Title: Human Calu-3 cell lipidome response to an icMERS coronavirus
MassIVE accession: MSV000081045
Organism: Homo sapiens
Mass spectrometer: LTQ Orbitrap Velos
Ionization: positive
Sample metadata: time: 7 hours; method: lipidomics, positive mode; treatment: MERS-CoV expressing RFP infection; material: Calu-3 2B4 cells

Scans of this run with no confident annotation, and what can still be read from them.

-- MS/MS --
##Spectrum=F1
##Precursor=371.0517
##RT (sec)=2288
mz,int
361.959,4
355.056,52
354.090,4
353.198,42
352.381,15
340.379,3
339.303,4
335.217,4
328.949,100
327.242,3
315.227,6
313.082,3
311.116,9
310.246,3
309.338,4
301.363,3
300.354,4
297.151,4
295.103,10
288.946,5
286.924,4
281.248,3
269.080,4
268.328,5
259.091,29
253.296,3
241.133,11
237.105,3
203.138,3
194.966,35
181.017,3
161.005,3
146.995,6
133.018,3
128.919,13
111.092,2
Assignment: Likely metal adduct ion. A better scan would help confirm this. Estimated probability 0.75.

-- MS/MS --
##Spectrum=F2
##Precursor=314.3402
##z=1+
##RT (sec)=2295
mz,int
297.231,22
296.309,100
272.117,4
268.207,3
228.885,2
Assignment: Best ion formula, uncertain: C20H44NO+. A better scan would help confirm this.

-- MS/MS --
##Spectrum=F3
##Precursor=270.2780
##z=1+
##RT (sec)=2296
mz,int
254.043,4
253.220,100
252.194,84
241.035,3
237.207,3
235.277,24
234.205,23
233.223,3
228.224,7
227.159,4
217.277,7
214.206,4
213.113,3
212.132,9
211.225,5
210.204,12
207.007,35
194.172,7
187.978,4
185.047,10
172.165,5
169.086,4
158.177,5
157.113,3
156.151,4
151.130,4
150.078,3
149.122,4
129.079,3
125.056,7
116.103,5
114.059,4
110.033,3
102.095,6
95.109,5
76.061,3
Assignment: The ion is C17H36NO+. A better scan would help confirm this. Much of the strong signal is not assigned to this ion.

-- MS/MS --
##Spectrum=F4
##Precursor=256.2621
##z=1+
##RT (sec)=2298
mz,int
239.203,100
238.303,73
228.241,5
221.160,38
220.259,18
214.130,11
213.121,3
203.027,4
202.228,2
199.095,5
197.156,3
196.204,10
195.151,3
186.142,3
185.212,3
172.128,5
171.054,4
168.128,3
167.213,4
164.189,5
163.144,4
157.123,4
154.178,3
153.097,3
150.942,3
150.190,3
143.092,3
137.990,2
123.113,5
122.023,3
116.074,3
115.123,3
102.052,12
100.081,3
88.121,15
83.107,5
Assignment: Best ion formula, uncertain: C16H34NO+. Much of the strong signal is not assigned to this ion.

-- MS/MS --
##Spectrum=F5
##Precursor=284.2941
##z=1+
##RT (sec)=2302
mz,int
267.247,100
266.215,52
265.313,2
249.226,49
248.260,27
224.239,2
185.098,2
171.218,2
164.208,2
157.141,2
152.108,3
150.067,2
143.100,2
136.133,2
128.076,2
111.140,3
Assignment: Best ion formula, uncertain: C18H38NO+. A better scan would help confirm this. Much of the strong signal is not assigned to this ion.

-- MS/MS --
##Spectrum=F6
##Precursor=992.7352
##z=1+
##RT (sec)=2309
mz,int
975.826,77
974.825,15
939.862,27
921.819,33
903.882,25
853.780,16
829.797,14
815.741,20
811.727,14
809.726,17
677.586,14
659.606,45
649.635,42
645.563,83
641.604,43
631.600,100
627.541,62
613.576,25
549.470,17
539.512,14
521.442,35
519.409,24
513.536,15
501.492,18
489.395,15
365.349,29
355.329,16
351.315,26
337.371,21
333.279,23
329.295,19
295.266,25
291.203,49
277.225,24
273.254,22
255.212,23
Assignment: Best ion formula, uncertain: C57H102NO12+. A better scan would help confirm this.

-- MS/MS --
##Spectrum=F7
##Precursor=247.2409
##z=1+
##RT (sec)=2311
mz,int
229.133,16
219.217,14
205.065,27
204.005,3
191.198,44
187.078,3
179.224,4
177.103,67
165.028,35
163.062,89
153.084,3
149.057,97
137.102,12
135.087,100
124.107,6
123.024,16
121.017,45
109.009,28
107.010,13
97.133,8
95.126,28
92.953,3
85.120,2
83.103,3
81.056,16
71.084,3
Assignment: The ion is C18H31+. A better scan would help confirm this. Much of the strong signal is not assigned to this ion.

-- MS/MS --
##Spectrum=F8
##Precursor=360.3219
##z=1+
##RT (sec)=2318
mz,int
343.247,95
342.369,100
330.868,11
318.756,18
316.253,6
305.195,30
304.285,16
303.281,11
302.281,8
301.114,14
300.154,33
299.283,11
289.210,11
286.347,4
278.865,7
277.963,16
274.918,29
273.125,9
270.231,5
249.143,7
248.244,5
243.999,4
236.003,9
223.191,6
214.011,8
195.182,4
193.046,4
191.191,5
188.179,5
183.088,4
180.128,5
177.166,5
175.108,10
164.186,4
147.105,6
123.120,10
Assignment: The ion is C22H43NNaO+. This ion alone may not settle the call.

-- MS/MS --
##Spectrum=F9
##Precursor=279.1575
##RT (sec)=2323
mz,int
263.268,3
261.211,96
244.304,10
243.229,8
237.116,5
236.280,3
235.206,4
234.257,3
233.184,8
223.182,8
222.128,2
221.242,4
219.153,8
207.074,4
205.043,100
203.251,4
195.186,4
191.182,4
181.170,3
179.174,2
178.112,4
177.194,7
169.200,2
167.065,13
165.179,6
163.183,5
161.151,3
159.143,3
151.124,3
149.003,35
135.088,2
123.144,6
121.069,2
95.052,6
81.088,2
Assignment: The ion is C16H23O4+. A better scan would help confirm this. Much of the strong signal is not assigned to this ion.

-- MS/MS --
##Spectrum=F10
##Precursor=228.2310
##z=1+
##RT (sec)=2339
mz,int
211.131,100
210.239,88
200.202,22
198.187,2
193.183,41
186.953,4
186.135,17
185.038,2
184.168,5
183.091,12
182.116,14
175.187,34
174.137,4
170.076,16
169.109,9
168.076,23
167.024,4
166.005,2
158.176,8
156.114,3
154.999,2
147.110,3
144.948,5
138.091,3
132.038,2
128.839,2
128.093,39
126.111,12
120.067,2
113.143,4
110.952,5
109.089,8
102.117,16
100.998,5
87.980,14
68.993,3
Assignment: Best ion formula, uncertain: C14H30NO+. Much of the strong signal is not assigned to this ion.

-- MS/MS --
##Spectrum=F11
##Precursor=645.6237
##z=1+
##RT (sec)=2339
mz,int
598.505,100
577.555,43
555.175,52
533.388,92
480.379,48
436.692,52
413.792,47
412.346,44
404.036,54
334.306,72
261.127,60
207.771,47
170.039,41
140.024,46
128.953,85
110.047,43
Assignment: Best ion formula, uncertain: C40H82N2NaO2+. This ion alone may not settle the call.

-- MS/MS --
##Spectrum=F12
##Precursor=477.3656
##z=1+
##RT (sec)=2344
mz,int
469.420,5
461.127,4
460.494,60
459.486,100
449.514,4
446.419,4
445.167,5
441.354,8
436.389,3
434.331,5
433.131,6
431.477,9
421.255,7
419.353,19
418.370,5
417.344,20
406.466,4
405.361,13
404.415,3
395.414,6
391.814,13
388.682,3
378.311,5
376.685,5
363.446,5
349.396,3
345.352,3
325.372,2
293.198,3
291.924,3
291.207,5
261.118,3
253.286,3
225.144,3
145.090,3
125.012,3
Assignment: Best ion formula, uncertain: C28H49N2O4+. A better scan would help confirm this. Much of the strong signal is not assigned to this ion.

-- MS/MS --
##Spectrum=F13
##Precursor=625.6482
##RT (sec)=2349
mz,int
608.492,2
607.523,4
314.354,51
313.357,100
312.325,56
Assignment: Best ion formula, uncertain: C40H83N2O2+. The selected precursor is its M+2 isotope peak. Estimated probability 0.55.

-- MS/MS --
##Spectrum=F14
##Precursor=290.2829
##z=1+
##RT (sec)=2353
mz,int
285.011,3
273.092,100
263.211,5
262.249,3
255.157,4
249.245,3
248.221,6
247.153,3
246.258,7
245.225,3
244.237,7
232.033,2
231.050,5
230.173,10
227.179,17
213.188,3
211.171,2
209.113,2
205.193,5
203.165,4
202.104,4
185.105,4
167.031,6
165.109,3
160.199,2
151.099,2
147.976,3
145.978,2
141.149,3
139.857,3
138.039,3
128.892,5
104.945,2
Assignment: Best ion formula, uncertain: C20H36N+. A better scan would help confirm this.

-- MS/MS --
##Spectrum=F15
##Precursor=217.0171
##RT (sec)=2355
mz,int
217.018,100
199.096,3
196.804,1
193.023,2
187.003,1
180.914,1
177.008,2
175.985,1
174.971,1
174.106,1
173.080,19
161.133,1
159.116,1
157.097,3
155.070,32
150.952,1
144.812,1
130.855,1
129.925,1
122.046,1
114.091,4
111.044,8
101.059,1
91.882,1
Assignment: Fragments with one fitting formula: 111.044 C6H7O2+.

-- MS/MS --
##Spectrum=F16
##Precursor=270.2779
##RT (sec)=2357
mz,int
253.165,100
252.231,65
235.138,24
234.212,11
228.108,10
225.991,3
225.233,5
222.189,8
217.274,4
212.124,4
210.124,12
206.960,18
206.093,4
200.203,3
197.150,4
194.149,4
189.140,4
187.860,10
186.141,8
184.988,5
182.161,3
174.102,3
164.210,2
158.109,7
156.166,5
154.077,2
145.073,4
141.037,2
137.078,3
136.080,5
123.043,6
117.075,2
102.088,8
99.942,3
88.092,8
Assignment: Best ion formula, uncertain: C17H36NO+. A better scan would help confirm this. Much of the strong signal is not assigned to this ion.
